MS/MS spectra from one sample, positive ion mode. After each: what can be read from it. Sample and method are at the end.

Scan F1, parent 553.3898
553.3890: 107 [C30H58NaO5S+ (precursor)]; 437.5201: 65; 408.1476: 55; 397.2527: 68; 314.1844: 177; 313.1811: 1000 [C15H30NaO3S+]; 273.2043: 59; 257.2114: 59 [C15H29O3+]; 252.2005: 58; 221.9619: 52; 130.9357: 56; 84.9348: 51; 65.0790: 52
-> Tentative composition C30H58NaO5S+. Observed at 7.8 min.
Ranked candidates for C30H58O5S [M+Na]+: 37% Didodecyl 3,3'-sulphinylbispropionate, CCCCCCCCCCCCOC(=O)CC[S+]([O-])CCC(=O)OCCCCCCCCCCCC; 63% something else

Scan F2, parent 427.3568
205.1225: 124 [C13H17O2+]; 203.1066: 48 [C13H15O2+]; 179.1068: 36; 177.0914: 49 [C11H13O2+]; 166.0946: 91; 165.0912: 1000 [C10H13O2+]; 164.0833: 107 [C10H12O2+•]; 163.1117: 46 [C11H15O+]; 149.0963: 58 [C10H13O+]; 131.1184: 30; 111.1172: 29; 109.1012: 43 [C8H13+]; 97.1013: 53 [C7H13+]; 95.0857: 39; 83.0856: 116 [C6H11+]; 81.0700: 39; 69.0704: 147 [C5H9+]; 57.0704: 37
-> Ion C29H47O2+, likely [M+H]+ of C29H46O2; structure open. Observed at 7.8 min.
Ranked candidates for C29H46O2 [M+H]+: 49% CC(C)=CCCC(C)=CCCC(C)CCCC1(C)CCc2c(C)c(O)c(C)c(C)c2O1; 51% something else

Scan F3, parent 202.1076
202.1076: 1000 [C9H16NO4+ (precursor)]; 179.0930: 151; 175.0978: 29; 162.0852: 44; 161.0824: 378; 147.1833: 28; 131.0901: 32; 130.0863: 633 [C6H12NO2+ loss of C3H4O2]; 129.1468: 78; 128.1435: 685; 124.0870: 77; 120.0557: 47; 114.0559: 27; 93.0448: 54; 86.0966: 27; 84.0808: 55 [C5H10N+]; 79.0292: 29; 73.0287: 778 [C3H5O2+]
-> Composition C9H16NO4+; not identified further. This scan alone may not settle the call. Observed at 7.8 min.

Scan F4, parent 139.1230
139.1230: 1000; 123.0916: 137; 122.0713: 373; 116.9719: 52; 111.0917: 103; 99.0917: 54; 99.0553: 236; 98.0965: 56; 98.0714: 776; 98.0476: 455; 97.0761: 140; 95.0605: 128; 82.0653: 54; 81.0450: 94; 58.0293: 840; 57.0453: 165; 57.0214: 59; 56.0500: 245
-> Tentative composition C8H15N2+. The call may need more than this one scan. Much of the strong signal is not assigned to this ion. Observed at 7.8 min.

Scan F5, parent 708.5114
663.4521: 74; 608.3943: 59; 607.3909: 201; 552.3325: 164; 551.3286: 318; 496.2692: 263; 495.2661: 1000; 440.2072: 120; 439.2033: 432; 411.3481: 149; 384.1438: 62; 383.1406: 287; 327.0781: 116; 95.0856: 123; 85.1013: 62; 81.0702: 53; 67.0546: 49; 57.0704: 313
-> By mass alone: 95.0856 C7H11+, 85.1013 C6H13+, 81.0702 C6H9+. Observed at 7.9 min.

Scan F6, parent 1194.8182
563.2263: 45; 415.1751: 41 [C23H27O7+]; 260.1724: 128; 259.1695: 346 [C17H23O2+]; 220.1881: 25; 220.1782: 153; 219.1746: 1000 [C15H23O+]; 205.1224: 105 [C13H17O2+]; 163.1118: 183 [C11H15O+]; 149.0598: 62 [C9H9O2+]; 107.0491: 98 [C7H7O+]; 83.0493: 55 [C5H7O+]
-> [M+NH4]+ of C73H108O12; a weak lead is Antioxidant 1010, CC(C)(C)c1cc(CCC(=O)OCC(COC(=O)CCc2cc(C(C)(C)C)c(O)c(C(C)(C)C)c2)(COC(=O)CCc2cc(C(C)(C)C)c(O)c(C(C)(C)C)c2)COC(=O)CCc2cc(C(C)(C)C)c(O)c(C(C)(C)C)c2)cc(C(C)(C)C)c1O or something close to it. Observed at 7.9 min.
Ranked candidates for C73H108O12 [M+NH4]+: 45% Antioxidant 1010, CC(C)(C)c1cc(CCC(=O)OCC(COC(=O)CCc2cc(C(C)(C)C)c(O)c(C(C)(C)C)c2)(COC(=O)CCc2cc(C(C)(C)C)c(O)c(C(C)(C)C)c2)COC(=O)CCc2cc(C(C)(C)C)c(O)c(C(C)(C)C)c2)cc(C(C)(C)C)c1O; 55% something else

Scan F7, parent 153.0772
136.0870: 378; 112.0870: 1000; 112.0506: 770 [C4H6N3O+ loss of C2H3N]; 111.0917: 292; 111.0791: 92; 111.0666: 301 [C4H7N4+ loss of C2H2O]; 110.0713: 174 [C5H8N3+ loss of HNCO]; 109.0760: 102; 108.0446: 123; 95.0604: 241 [C5H7N2+ loss of CH2N2O]; 85.0762: 85 [C4H9N2+ loss of C2N2O]; 85.0398: 235 [C3H5N2O+ loss of C3H4N2]; 72.0447: 293 [C3H6NO+ loss of C3H3N3]; 71.0607: 114 [C3H7N2+ loss of C3H2N2O]; 70.0655: 99 [C4H8N+ loss of C2HN3O]; 70.0403: 203; 68.0499: 70 [C4H6N+ loss of C2H3N3O]; 59.0609: 131 [C2H7N2+ loss of C4H2N2O]
-> Tentative composition C6H9N4O+. Observed at 7.9 min.

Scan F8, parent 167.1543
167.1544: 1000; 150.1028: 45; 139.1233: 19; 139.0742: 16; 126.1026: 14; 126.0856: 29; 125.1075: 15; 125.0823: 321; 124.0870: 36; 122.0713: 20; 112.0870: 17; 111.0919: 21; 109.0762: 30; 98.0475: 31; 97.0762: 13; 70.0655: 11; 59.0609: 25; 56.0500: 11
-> Tentative composition C10H19N2+. This ion alone may not settle the call. Observed at 7.9 min.

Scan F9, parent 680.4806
607.3918: 82 [C38H56O4P+ loss of C4H11N]; 552.3309: 114; 551.3290: 224 [C34H48O4P+]; 497.2734: 50; 496.2694: 344; 495.2663: 1000 [C30H40O4P+]; 440.2069: 217; 439.2035: 755 [C26H32O4P+]; 384.1445: 104; 383.1409: 497 [C22H24O4P+]; 328.0822: 43; 327.0784: 232 [C18H16O4P+]; 307.1099: 24; 147.1166: 70 [C11H15+]; 119.0859: 31; 95.0856: 25; 81.0700: 32; 57.0704: 650 [C4H9+]
-> Ion C42H67NO4P+, likely [M+NH4]+ of C42H63O4P; structure open. Observed at 8.0 min.
Ranked candidates for C42H63O4P [M+NH4]+: 30% Tris(2,4-di-tert-butylphenyl)phosphate, CC(C)(C)c1ccc(OP(=O)(Oc2ccc(C(C)(C)C)cc2C(C)(C)C)Oc2ccc(C(C)(C)C)cc2C(C)(C)C)c(C(C)(C)C)c1; 6% tris(3,5-ditert-butylphenyl) phosphate, CC(C)(C)c1cc(OP(=O)(Oc2cc(C(C)(C)C)cc(C(C)(C)C)c2)Oc2cc(C(C)(C)C)cc(C(C)(C)C)c2)cc(C(C)(C)C)c1; 64% something else

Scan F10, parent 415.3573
205.1226: 105 [C13H17O2+]; 192.1098: 30; 191.1068: 223 [C12H15O2+]; 177.0912: 182 [C11H13O2+]; 165.0913: 31; 163.0755: 21; 152.0836: 26; 152.0783: 65; 151.0755: 1000 [C9H11O2+]; 150.0677: 118 [C9H10O2+•]; 149.0962: 20; 135.0806: 31; 95.0855: 23; 71.0859: 32; 69.0702: 22; 57.0704: 53 [C4H9+]
-> Tentative composition C28H47O2+. Observed at 8.0 min.
Ranked candidates for C28H46O2 [M+H]+: 28% CC(C)=CCCC(C)CCCC(C)CCCC1(C)CCc2cc(O)c(C)c(C)c2O1; 13% CC(C)=CCCC(C)CCCC(C)CCCC1(C)CCc2c(C)c(O)cc(C)c2O1; 59% something else

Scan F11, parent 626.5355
339.2896: 167 [C21H39O3+]; 314.2774: 232; 313.2740: 1000 [C19H37O3+]; 147.1170: 186 [C11H15+]; 121.1013: 177 [C9H13+]; 109.1014: 224 [C8H13+]; 99.0805: 167 [C6H11O+]; 97.1012: 219 [C7H13+]; 95.0857: 419 [C7H11+]; 93.0700: 122 [C7H9+]; 85.1014: 192 [C6H13+]; 83.0857: 199 [C6H11+]; 81.0701: 485 [C6H9+]; 71.0859: 532 [C5H11+]; 69.0703: 275 [C5H9+]; 67.0547: 206 [C5H7+]; 57.0704: 571 [C4H9+]; 55.0548: 208 [C4H7+]
-> Ion C37H72NO6+, likely [M+NH4]+ of C37H68O6; structure open. Observed at 8.0 min.

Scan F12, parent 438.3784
269.1935: 74; 240.1528: 139; 239.1491: 821 [C10H23O6+]; 195.1227: 85 [C8H19O5+]; 191.1529: 76; 177.1120: 142; 133.0859: 639; 128.9054: 65; 91.8930: 76; 89.0598: 1000; 58.0488: 62
-> Ion C23H52NO6+, likely [M+NH4]+ of C23H48O6; structure open. Class: Organooxygen compounds. Observed at 8.0 min.
Ranked candidates for C23H48O6 [M+NH4]+: 13% 2-[2-[2-[2-(2-tridecoxyethoxy)ethoxy]ethoxy]ethoxy]ethanol, CCCCCCCCCCCCCOCCOCCOCCOCCOCCO; 8% CCCCCCCCCCCC(C)OCCOCCOCCOCCOCCO (in silico); 3% CCCCCCCC(CCCCC)OCCOCCOCCOCCOCCO; 76% something else

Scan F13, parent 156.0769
140.0771: 55; 139.0741: 854 [C6H9N3O+•]; 138.1026: 81; 138.0660: 150 [C6H8N3O+ loss of H2O]; 114.1026: 128; 114.0915: 54; 113.1074: 117; 112.0869: 65 [C5H10N3+ loss of CO2]; 111.0918: 100; 111.0745: 51; 110.0713: 904 [C5H8N3+ histidine immonium]; 98.0475: 1000; 97.0761: 125 [C5H9N2+ loss of CHNO2]; 87.0555: 140 [C3H7N2O+ loss of C3H3NO]; 85.0762: 53 [C4H9N2+ loss of C2HNO2]; 72.0810: 57 [C4H10N+ loss of C2N2O2]; 70.0654: 83 [C4H8N+ loss of C2H2N2O2]; 69.0451: 458 [C3H5N2+ loss of C3H5NO2]
-> [M+H]+ of C6H9N3O2, probably histidine, NC(Cc1c[nH]cn1)C(=O)O. Observed at 8.0 min.
Ranked candidates for C6H9N3O2 [M+H]+: 76% histidine, NC(Cc1c[nH]cn1)C(=O)O; 24% something else

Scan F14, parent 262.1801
262.1806: 1000 [C16H24NO2+ (precursor)]; 219.1409: 46; 210.1956: 37; 208.0491: 44; 189.0910: 61 [C12H13O2+ loss of C4H11N]; 157.1613: 43; 114.8993: 45; 58.0657: 291 [C3H8N+]; 57.0704: 92 [C4H9+]; 51.9751: 34; 51.9655: 34
-> Ion C16H24NO2+, likely [M+H]+ of C16H23NO2; structure open. This scan alone may not settle the call. Observed at 8.1 min.

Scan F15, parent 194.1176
194.1177: 1000 [C11H16NO2+ (precursor)]; 178.1088: 75; 154.1090: 97; 152.1436: 103; 136.0872: 137; 135.1169: 563 [C10H15+ loss of CHNO2]; 135.0441: 345 [C8H7O2+ loss of C3H9N]; 133.0860: 108; 122.0964: 211 [C8H12N+ loss of C3H4O2]; 108.0808: 99 [C7H10N+ loss of C4H6O2]; 107.0855: 81 [C8H11+ loss of C3H5NO2]; 93.0700: 120 [C7H9+]; 89.0598: 501; 87.0442: 167 [C4H7O2+]; 73.0288: 112 [C3H5O2+]; 60.0449: 144 [C2H6NO+]; 59.0497: 87 [C3H7O+]; 58.0657: 120 [C3H8N+]
-> Composition C11H16NO2+; not identified further. This scan alone may not settle the call. Observed at 8.1 min.
Ranked candidates: 30% 3,4-Methylenedioxy-N-methylamphetamine (MDMA), CNC(C)Cc1ccc2c(c1)OCO2 as [M+H]+; 4% 1,3-Benzodioxolylbutanamine, CCC(N)Cc1ccc2c(c1)OCO2 as [M+H]+; 3% (3-carboxyphenyl)methyl-trimethylazanium, C[N+](C)(C)Cc1cccc(C(=O)O)c1 as [M]+; 3% (4-carboxyphenyl)methyl-trimethylazanium, C[N+](C)(C)Cc1ccc(C(=O)O)cc1 as [M]+; 60% something else

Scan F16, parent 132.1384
132.1384: 562 [C7H18NO+ (precursor)]; 123.9643: 49; 121.9663: 237; 114.1278: 51 [C7H16N+ loss of H2O]; 91.8929: 52; 90.0915: 253 [C4H12NO+ loss of C3H6]; 90.0550: 54; 88.0759: 517 [C4H10NO+ loss of C3H8]; 86.0966: 730 [C5H12N+ loss of C2H6O]; 85.0763: 64; 73.0287: 1000; 72.0811: 209 [C4H10N+ loss of C3H8O]; 70.0654: 111 [C4H8N+ loss of C3H10O]; 64.9276: 64; 62.9295: 171; 60.0813: 203 [C3H10N+ loss of C4H8O]; 60.0561: 47; 58.0656: 63 [C3H8N+ loss of C4H10O]
-> Ion C7H18NO+, likely [M+H]+ of C7H17NO; structure open. Observed at 8.1 min.

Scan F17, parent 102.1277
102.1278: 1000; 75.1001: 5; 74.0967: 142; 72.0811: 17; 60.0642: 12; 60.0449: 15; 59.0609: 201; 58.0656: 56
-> Composition C6H16N+; not identified further. Observed at 8.1 min.

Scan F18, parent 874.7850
577.5192: 182 [C37H69O4+]; 135.1169: 208 [C10H15+]; 123.1169: 245 [C9H15+]; 121.1013: 301 [C9H13+]; 109.1013: 551 [C8H13+]; 107.0856: 164 [C8H11+]; 97.1013: 279 [C7H13+]; 95.0856: 1000 [C7H11+]; 93.0700: 239 [C7H9+]; 85.1014: 242 [C6H13+]; 83.0857: 481 [C6H11+]; 81.0701: 923 [C6H9+]; 79.0544: 177 [C6H7+]; 71.0859: 325 [C5H11+]; 69.0703: 411 [C5H9+]; 67.0546: 581 [C5H7+]; 57.0704: 432 [C4H9+]; 55.0548: 224 [C4H7+]
-> Tentative composition C55H104NO6+. Observed at 8.1 min.

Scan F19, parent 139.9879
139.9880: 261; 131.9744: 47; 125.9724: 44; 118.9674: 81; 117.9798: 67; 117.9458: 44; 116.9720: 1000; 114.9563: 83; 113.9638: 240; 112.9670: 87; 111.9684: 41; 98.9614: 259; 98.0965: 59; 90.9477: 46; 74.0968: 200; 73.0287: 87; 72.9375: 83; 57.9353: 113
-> Reads as inorganic or metal-containing ion. Observed at 8.2 min.

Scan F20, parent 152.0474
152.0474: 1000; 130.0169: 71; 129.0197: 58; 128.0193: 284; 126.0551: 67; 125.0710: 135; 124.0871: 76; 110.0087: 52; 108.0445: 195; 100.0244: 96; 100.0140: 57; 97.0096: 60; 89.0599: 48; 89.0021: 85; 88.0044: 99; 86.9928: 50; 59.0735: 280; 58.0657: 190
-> Tentative composition C6H11KNO+. This ion alone may not settle the call. Observed at 8.2 min.

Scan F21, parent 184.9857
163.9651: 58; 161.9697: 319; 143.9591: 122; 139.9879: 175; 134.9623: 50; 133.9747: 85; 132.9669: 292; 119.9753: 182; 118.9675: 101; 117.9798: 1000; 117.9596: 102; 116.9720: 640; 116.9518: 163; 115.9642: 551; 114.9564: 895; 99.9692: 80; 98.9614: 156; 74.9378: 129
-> Reads as inorganic or metal-containing ion. Observed at 8.2 min.

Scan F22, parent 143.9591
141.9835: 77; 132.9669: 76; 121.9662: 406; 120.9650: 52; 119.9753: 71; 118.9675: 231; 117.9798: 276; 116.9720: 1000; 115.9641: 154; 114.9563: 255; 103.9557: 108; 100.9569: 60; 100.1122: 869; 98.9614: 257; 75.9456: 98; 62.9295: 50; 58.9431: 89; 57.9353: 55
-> Reads as inorganic or metal-containing ion. Observed at 8.2 min.

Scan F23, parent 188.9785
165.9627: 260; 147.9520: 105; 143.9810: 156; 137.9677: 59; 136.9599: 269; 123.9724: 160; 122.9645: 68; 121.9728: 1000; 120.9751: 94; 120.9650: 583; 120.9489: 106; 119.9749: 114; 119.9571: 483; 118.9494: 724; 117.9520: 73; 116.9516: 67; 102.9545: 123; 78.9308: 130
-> Reads as inorganic or metal-containing ion. Observed at 8.2 min.

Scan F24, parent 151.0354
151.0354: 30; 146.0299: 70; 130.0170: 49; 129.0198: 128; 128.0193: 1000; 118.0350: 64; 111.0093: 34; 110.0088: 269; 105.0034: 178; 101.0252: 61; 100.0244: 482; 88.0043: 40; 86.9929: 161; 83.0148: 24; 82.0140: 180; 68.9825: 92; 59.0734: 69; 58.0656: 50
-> Reads as magnesium adduct ion (MgC5H7N2O2+). Observed at 8.3 min.

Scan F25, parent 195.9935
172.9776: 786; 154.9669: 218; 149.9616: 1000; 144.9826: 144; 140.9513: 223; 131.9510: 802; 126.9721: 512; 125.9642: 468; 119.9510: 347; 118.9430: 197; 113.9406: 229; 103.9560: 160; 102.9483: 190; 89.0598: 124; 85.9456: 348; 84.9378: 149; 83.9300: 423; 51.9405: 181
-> Reads as inorganic or metal-containing ion. Observed at 8.3 min.

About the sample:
Species: Homo sapiens
MS platform: Q Exactive
Study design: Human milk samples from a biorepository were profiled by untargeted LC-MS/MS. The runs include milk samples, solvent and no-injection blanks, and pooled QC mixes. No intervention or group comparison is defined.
Material: human milk
Repository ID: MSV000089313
